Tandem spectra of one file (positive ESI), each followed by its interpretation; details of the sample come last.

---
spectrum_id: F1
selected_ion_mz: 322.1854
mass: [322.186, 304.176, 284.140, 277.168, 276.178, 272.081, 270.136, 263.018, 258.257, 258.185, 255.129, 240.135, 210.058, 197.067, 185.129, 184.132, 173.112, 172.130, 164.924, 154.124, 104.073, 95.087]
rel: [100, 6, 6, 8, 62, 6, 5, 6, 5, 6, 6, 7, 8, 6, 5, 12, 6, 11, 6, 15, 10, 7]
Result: Tentative formulas, best first: C14H28NO7+ (34% of fragment height); C18H28NO2S+ (39% of fragment height). The first would be C14H27NO7 as [M+H]+. Assuming C14H28NO7+: fragment formulas: 304.176 C14H26NO6+, 276.178 C13H26NO5+, 184.132 C10H18NO2+, 154.124 C9H16NO+. Retention time: 1.8 min.

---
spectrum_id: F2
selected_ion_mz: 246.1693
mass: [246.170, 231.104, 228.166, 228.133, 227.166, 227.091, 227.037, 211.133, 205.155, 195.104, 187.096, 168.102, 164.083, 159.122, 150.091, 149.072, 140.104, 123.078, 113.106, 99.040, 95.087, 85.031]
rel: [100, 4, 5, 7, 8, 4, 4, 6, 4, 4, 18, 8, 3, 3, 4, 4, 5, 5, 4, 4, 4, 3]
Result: Ion formula probably C12H24NO4+. Retention time: 1.9 min.

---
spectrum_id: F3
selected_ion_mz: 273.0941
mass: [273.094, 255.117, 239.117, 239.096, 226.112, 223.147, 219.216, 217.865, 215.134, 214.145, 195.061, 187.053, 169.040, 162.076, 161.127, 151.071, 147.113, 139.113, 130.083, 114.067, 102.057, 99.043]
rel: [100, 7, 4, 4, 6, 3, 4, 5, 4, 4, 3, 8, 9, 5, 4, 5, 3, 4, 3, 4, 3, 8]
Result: Not annotated. Retention time: 1.9 min.

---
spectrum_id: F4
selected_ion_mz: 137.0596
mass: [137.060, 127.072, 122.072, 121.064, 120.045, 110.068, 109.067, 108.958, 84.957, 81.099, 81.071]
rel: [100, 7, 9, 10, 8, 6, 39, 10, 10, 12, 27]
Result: C8H9O2+; most likely C8H8O2 as [M+H]+. No structure assigned. Retention time: 1.9 min.

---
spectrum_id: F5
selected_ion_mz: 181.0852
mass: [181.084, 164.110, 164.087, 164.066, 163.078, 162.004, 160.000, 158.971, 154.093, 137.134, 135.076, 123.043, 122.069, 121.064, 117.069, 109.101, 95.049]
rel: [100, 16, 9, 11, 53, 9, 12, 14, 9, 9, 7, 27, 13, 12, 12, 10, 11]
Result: C10H13O3+; most likely C10H12O3 as [M+H]+. No structure assigned. Retention time: 1.9 min.

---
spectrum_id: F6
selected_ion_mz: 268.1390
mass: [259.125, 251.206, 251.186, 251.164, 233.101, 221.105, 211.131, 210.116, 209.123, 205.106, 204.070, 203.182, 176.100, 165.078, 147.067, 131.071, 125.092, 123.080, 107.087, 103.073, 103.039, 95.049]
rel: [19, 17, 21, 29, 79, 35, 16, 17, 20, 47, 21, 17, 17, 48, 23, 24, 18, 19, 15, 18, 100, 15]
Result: Tentative formulas, best first: C10H22NO7+ (45% of fragment height). Neutral losses: H2O + NH3 to 233.101. Fragments with one fitting formula: 103.039 C4H7O3+. Retention time: 1.9 min.

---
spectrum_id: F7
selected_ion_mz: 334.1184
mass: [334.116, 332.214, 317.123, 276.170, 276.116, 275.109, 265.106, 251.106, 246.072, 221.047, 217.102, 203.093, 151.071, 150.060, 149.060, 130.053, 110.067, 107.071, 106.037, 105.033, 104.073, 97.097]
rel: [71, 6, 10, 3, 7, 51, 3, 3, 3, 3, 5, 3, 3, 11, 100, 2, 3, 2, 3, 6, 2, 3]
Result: Tentative formulas, best first: C17H21NO4P+ (65% of fragment height). Retention time: 2.0 min.

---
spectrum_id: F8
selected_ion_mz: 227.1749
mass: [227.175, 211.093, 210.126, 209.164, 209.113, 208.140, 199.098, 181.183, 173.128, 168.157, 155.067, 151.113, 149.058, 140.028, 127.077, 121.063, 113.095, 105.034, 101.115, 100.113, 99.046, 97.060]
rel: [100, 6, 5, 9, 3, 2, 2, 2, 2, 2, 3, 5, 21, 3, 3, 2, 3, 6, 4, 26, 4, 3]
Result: C12H23N2O2+; most likely C12H22N2O2 as [M+H]+. No structure assigned. Retention time: 2.0 min.

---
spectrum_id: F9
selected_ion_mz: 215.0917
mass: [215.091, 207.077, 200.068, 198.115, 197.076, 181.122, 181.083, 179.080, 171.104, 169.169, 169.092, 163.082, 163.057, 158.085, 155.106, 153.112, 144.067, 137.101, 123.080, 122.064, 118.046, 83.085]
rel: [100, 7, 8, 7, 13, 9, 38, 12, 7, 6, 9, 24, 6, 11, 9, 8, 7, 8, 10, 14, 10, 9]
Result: Fragments with one fitting formula: 83.085 C6H11+. Retention time: 2.0 min.

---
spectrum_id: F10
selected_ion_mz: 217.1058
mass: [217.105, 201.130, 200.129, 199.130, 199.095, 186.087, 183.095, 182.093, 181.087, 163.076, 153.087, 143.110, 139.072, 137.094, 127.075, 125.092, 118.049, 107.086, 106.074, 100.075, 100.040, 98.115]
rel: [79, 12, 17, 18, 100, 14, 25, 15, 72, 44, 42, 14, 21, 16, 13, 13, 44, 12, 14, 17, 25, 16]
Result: Ion formula probably C10H17O5+. Another ion of the same compound would help confirm this. Retention time: 2.0 min.

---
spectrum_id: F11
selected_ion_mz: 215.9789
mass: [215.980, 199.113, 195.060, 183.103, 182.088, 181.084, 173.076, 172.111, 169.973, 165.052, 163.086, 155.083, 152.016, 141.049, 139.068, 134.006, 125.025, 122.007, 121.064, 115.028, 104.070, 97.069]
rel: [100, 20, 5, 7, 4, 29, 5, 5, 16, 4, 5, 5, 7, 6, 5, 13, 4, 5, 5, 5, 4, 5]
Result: Neutral losses: CH2O2 to 169.973. Retention time: 2.0 min.

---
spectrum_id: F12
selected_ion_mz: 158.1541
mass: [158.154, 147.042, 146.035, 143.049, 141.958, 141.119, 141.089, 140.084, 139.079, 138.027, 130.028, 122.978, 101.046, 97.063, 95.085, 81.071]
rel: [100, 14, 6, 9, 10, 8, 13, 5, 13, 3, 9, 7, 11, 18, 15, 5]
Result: Unassigned. Retention time: 2.1 min.

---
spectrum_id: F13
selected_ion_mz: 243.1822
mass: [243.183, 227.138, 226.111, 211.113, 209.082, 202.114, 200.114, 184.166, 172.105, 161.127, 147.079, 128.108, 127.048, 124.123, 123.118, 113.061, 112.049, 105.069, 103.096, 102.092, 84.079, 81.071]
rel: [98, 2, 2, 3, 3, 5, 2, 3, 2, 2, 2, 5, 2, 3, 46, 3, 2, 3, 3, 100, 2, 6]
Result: Tentative formulas, best first: C11H23N4O2+ (50% of fragment height). Fragments with one fitting formula: 102.092 C5H12NO+. Retention time: 2.1 min.

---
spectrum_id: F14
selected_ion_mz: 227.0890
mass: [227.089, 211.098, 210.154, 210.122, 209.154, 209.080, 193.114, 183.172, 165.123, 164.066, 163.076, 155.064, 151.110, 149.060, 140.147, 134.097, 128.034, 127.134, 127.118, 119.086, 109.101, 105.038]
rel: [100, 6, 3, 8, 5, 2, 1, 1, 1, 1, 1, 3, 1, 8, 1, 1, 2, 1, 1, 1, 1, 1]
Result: Neutral losses: H2O to 209.080. Fragments with one fitting formula: 109.101 C8H13+. Retention time: 2.1 min.

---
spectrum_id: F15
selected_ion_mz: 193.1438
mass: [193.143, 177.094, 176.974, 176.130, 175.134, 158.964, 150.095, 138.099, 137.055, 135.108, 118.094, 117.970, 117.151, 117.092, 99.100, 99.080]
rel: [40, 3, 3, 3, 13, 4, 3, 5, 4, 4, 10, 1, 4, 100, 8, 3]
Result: Tentative formulas, best first: C9H21O4+ (39% of fragment height). The first would be C9H20O4 as [M+H]+. Assuming C9H21O4+: fragment formulas: 175.134 C9H19O3+, 117.092 C6H13O2+. Neutral losses: H2O to 175.134. Retention time: 2.2 min.

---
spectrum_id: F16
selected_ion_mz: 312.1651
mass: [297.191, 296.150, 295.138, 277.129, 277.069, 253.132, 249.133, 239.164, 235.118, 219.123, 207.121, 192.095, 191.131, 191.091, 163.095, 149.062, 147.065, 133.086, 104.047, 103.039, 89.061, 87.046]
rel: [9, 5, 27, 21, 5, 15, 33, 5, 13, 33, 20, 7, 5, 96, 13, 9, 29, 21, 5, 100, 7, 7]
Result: C12H26NO8+; most likely C12H22O8 as [M+NH4]+. No structure assigned. Likely class: Carboxylic acids and derivatives. (p = 0.89). Retention time: 2.4 min.
Ranked candidates for C12H22O8 [M+NH4]+: O=CCOCCOCCOCCOCCOCC(=O)O: 0.30; CC(=O)OCCOCCOCCOCCOCC(=O)O: 0.07; not listed: 0.63
Peaks: 295.138 = C12H23O8+; 277.129 = C12H21O7+; 249.133 = C11H21O6+; 235.118 = C10H19O6+; 219.123 = C10H19O5+; 191.091 = C8H15O5+; 147.065 = C6H11O4+; 133.086 = C6H13O3+; 103.039 = C4H7O3+

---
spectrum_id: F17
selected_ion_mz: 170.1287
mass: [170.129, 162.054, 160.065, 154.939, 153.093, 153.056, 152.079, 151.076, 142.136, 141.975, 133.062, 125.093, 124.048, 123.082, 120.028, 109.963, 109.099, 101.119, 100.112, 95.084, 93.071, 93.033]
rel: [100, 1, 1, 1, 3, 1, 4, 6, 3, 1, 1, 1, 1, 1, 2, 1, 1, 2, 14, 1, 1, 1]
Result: Fragments with one fitting formula: 100.112 C6H14N+, 93.071 C7H9+. Retention time: 2.5 min.

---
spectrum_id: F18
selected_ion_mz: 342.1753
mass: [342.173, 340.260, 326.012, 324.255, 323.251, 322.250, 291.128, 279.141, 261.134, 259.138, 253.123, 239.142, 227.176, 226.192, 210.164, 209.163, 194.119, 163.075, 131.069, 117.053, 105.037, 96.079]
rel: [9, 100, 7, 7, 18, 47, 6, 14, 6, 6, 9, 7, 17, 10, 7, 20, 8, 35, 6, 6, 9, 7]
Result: Ion formula probably C13H28NO9+. This scan alone may not settle the call. Much of the strong signal is not assigned to this ion. Retention time: 2.5 min.

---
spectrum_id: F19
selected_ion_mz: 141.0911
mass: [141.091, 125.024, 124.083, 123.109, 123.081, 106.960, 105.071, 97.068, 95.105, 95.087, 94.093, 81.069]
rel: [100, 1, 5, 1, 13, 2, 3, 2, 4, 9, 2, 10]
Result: C8H13O2+; most likely C8H12O2 as [M+H]+. No structure assigned. (p = 0.75). Retention time: 2.5 min.
Peaks: 141.091 = C8H13O2+ precursor; 123.081 = C8H11O+; 105.071 = C8H9+; 95.087 = C7H11+; 81.069 = C6H9+

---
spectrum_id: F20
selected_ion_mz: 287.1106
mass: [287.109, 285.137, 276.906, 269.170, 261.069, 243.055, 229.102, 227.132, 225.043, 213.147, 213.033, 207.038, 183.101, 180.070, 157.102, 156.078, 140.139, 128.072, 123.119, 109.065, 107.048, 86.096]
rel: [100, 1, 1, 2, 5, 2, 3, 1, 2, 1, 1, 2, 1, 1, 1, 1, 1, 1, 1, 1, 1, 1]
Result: Neutral losses: C6H12O6 to 107.048. Fragments with one fitting formula: 128.072 C6H10NO2+, 109.065 C7H9O+, 86.096 C5H12N+. Retention time: 2.5 min.

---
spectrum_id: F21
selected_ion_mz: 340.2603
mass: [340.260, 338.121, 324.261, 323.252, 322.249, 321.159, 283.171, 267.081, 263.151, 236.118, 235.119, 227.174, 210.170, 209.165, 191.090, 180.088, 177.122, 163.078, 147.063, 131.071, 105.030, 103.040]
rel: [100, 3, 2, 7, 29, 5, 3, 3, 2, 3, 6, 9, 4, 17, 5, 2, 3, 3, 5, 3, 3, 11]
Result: Neutral losses: H2O to 322.249. Retention time: 2.6 min.

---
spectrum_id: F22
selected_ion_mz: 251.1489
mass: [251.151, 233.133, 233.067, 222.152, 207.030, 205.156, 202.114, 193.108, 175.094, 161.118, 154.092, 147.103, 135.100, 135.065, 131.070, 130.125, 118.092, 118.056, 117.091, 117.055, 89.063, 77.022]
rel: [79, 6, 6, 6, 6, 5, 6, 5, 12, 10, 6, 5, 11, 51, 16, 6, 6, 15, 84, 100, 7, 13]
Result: Ion formula probably C11H23O6+. Another ion of the same compound would help confirm this. (p = 0.89). Retention time: 2.6 min.
Peaks: 251.151 = C11H23O6+ precursor; 193.108 = C8H17O5+; 161.118 = C8H17O3+; 135.065 = C5H11O4+; 131.070 = C6H11O3+; 117.091 = C6H13O2+; 117.055 = C5H9O3+

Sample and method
Instrument: maXis
Study design: Skin swabs from people with psoriasis and healthy volunteers were sampled at several body sites (leg, arm, back, hand) to map skin molecules. The design compares psoriasis with healthy skin and includes swab blanks, buffer blanks and QC mixes.
Run type: blank
Study: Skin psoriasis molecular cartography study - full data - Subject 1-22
Keywords: Skin, Psoriasis
MassIVE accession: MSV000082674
